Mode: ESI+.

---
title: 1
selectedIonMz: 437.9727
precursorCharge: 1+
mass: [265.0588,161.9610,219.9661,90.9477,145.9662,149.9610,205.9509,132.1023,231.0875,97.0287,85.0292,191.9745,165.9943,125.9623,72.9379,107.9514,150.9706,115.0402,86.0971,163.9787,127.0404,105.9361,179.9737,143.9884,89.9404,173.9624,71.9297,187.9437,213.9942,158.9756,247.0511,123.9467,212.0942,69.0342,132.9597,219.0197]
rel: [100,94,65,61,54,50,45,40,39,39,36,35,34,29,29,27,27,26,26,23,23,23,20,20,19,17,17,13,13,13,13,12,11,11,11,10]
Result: Likely inorganic or metal-containing ion. This scan alone may not settle the call. (p = 0.77). It comes off at 0.4 min.

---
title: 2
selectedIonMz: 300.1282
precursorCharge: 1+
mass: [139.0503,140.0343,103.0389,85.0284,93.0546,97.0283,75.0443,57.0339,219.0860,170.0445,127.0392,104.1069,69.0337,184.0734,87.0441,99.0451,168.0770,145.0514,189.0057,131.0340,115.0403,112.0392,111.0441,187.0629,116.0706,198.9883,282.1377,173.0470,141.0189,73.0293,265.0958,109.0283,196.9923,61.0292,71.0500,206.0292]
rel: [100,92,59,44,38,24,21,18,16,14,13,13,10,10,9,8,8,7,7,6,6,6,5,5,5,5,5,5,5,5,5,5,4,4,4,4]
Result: By mass alone: 140.0343 C6H6NO3+, 116.0706 C5H10NO2+, 112.0392 C5H6NO2+, 104.1069 C5H14NO+, 103.0389 C4H7O3+, 99.0451 C5H7O2+, 93.0546 C3H9O3+, 87.0441 C4H7O2+, 85.0284 C4H5O2+, 75.0443 C3H7O2+, 57.0339 C3H5O+. Formula: undetermined. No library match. It comes off at 0.3 min.

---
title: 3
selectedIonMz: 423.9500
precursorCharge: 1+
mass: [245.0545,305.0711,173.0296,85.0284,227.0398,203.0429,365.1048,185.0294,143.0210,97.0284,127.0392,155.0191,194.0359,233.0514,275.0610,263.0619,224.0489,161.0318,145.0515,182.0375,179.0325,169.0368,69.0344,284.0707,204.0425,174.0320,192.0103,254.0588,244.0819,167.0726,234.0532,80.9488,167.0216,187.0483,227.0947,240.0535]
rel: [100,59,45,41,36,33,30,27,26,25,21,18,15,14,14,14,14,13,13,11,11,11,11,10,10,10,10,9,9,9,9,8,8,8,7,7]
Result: By mass alone: 85.0284 C4H5O2+, 69.0344 C4H5O+. Formula: undetermined. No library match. It comes off at 0.2 min.

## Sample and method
Sample origin: Homo sapiens
Mass spectrometer: Q Exactive
Preparation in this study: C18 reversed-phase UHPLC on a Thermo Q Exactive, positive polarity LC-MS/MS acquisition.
This injection: material: feces; method: C18 RP-UHPLC, positive mode, Q Exactive
Dataset: ONR HumanStudy
Keywords: Sleep
Accession: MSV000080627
